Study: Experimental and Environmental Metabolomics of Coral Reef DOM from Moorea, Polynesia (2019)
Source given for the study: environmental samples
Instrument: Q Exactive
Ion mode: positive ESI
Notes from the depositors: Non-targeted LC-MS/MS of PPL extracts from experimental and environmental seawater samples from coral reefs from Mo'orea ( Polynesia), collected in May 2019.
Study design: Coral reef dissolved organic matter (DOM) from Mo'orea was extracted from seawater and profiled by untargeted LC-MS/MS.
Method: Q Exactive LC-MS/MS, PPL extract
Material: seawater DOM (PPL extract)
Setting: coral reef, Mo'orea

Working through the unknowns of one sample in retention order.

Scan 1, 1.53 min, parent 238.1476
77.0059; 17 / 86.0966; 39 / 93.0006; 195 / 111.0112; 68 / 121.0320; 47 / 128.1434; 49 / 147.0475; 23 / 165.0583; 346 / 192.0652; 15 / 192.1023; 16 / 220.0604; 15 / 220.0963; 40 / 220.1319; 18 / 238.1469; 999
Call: Probably not a sample metabolite as such: calcium adduct ion, CaC12H24NO+. Estimated probability 0.51.

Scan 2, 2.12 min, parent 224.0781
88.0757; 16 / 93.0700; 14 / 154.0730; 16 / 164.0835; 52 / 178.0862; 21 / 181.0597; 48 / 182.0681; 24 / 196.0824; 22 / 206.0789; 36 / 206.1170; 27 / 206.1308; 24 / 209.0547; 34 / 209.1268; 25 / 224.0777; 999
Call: Losses from the precursor: CO to 196.0824, C2H2O to 182.0681. By mass alone: 93.0700 C7H9+, 88.0757 C4H10NO+. Formula: undetermined. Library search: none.

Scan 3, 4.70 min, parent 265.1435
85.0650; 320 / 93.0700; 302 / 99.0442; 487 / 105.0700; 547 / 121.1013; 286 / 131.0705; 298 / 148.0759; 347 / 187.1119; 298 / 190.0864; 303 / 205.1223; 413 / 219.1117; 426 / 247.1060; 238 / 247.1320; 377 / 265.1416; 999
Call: Losses from the precursor: H2O to 247.1320, C2H4O2 to 205.1223. By mass alone: 131.0705 C6H11O3+, 105.0700 C8H9+, 99.0442 C5H7O2+, 93.0700 C7H9+, 85.0650 C5H9O+. Formula: undetermined. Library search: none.

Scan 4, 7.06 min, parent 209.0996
107.0856; 131 (C8H11+) / 109.0649; 192 (C7H9O+) / 121.1013; 96 / 133.1012; 173 (C10H13+ (C2H4OS lost)) / 143.0856; 109 (C11H11+ (CH6OS lost)) / 149.0421; 999 (C9H9S+ (C3H8O lost)) / 151.0755; 147 / 151.1119; 150 (C10H15O+ (C2H2S lost)) / 158.1092; 497 (C12H14+•) / 162.0499; 121 (C10H10S+•) / 163.0577; 900 (C10H11S+ (C2H6O lost)) / 173.1327; 105 / 191.0890; 153 (C12H15S+ (H2O lost)) / 209.0996; 727 (precursor)
Call: Ion C12H17OS+, likely [M+H]+ of C12H16OS; structure open. Estimated probability 0.70.

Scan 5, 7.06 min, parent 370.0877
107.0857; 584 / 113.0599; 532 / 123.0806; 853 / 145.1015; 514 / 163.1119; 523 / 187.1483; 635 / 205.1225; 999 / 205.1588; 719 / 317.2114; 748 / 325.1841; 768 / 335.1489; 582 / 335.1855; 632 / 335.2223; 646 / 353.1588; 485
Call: By mass alone: 163.1119 C11H15O+, 145.1015 C11H13+, 123.0806 C8H11O+, 113.0599 C6H9O2+, 107.0857 C8H11+. Formula: undetermined. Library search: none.

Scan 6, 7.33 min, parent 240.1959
95.0492; 69 (C6H7O+) / 96.0808; 432 (C6H10N+) / 98.0965; 175 (C6H12N+) / 105.0336; 92 (C7H5O+) / 106.0369; 102 / 109.1012; 155 (C8H13+) / 114.0914; 271 (C6H12NO+) / 126.0914; 282 (C7H12NO+) / 149.0598; 59 / 164.0789; 123 / 191.1067; 70 / 208.1334; 444 / 222.1853; 64 (C14H24NO+ (H2O lost)) / 240.1959; 999 (precursor)
Call: Composition C14H26NO2+; not identified further. Estimated probability 0.99.

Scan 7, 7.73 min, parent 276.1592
84.0810; 456 (C5H10N+) / 95.0856; 36 (C7H11+) / 96.0809; 82 (C6H10N+) / 151.0755; 176 (C9H11O2+) / 163.0753; 46 (C10H11O2+) / 165.0913; 69 (C10H13O2+) / 177.1641; 68 (C13H21+ (C3HNO3 lost)) / 217.0862; 61 (C13H13O3+ (C3H9N lost)) / 231.1384; 36 (C15H19O2+ (CH3NO lost)) / 241.1245; 81 / 248.1650; 45 (C15H22NO2+ (CO lost)) / 258.1490; 123 (C16H20NO2+ (H2O lost)) / 259.1350; 266 / 276.1592; 999 (precursor)
Call: Ion C16H22NO3+, likely [M+H]+ of C16H21NO3; structure open. Estimated probability 0.86.

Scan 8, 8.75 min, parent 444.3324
105.0700; 651 (C8H9+) / 115.0755; 253 (C6H11O2+) / 121.1013; 363 / 133.1013; 307 (C10H13+) / 157.1014; 340 (C12H13+) / 161.1327; 999 (C12H17+) / 173.0964; 357 (C12H13O+) / 201.1640; 277 (C15H21+) / 213.1277; 547 (C15H17O+) / 219.1746; 641 (C15H23O+) / 231.1382; 620 (C15H19O2+) / 249.1489; 314 / 250.1567; 554 / 377.0612; 235
Call: Ion C24H46NO6+, likely [M+NH4]+ of C24H42O6; structure open. This scan alone may not settle the call. Estimated probability 0.91.

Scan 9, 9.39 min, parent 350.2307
95.0856; 44 (C7H11+) / 98.0966; 45 (C6H12N+) / 109.1014; 45 (C8H13+) / 114.0914; 265 (C6H12NO+) / 119.0858; 44 (C9H11+) / 126.0915; 105 (C7H12NO+) / 152.1071; 378 (C9H14NO+) / 161.1327; 77 (C12H17+) / 201.1640; 83 (C15H21+) / 219.1748; 54 (C15H23O+) / 257.1751; 61 (C14H25O4+ (C4H8NNa lost)) / 318.2043; 999 (C17H29NNaO3+ (CH4O lost)) / 332.2598; 114 / 350.2307; 738 (precursor)
Call: Best ion formula, uncertain: C18H33NNaO4+. Another ion of the same compound would help confirm this. Estimated probability 0.71.

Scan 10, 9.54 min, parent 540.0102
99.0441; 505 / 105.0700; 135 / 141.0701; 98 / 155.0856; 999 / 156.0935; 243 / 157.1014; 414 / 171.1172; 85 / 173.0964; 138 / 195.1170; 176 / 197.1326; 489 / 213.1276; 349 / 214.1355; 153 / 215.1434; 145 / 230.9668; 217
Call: By mass alone: 171.1172 C13H15+, 157.1014 C12H13+, 155.0856 C12H11+, 141.0701 C11H9+, 105.0700 C8H9+, 99.0441 C5H7O2+. Formula: undetermined. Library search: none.

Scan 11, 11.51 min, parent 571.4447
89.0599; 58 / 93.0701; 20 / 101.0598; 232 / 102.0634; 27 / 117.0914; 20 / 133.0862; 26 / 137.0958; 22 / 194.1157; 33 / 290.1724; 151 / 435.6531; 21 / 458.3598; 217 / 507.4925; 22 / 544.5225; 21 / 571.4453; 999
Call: By mass alone: 137.0958 C9H13O+, 133.0862 C6H13O3+, 117.0914 C6H13O2+, 101.0598 C5H9O2+, 93.0701 C7H9+, 89.0599 C4H9O2+. Commonly read as 89.0599 (polyethylene glycol unit), though other structures fit. Formula: undetermined. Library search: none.

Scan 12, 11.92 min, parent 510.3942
81.0703; 83 (C6H9+) / 93.0700; 47 (C7H9+) / 95.0856; 57 (C7H11+) / 109.1013; 170 (C8H13+) / 137.0962; 59 (C9H13O+) / 154.1228; 999 (C9H16NO+) / 248.1646; 546 (C15H22NO2+) / 254.2466; 103 / 255.2513; 129 / 282.2752; 89 / 283.2828; 140 / 398.3435; 95 / 416.3526; 210 (C27H46NO2+ (C6H6O lost)) / 510.3947; 296 (precursor)
Call: Best ion formula, uncertain: C33H52NO3+. Estimated probability 0.72.

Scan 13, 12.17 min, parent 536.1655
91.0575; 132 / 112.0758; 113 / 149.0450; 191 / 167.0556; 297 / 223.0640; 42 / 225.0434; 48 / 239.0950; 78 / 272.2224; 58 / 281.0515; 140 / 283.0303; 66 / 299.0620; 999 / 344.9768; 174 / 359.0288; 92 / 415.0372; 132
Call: By mass alone: 149.0450 C5H9O5+, 112.0758 C6H10NO+. Formula: undetermined. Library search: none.

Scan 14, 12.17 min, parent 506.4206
81.0701; 568 (C6H9+) / 112.0757; 965 (C6H10NO+) / 113.0966; 136 (C7H13O+) / 141.0916; 157 (C8H13O2+) / 165.1280; 173 (C11H17O+) / 175.1125; 159 (C12H15O+) / 193.1223; 600 (C12H17O2+) / 210.1488; 999 (C12H20NO2+) / 225.1277; 148 (C16H17O+) / 225.1496; 501 (C13H21O3+) / 242.1547; 485 (C16H20NO+) / 242.1766; 195 / 474.3940; 379 (C30H52NO3+ (CH4O lost)) / 506.4179; 398 (precursor)
Call: Ion C31H56NO4+, likely [M+H]+ of C31H55NO4; structure open. Estimated probability 0.84.
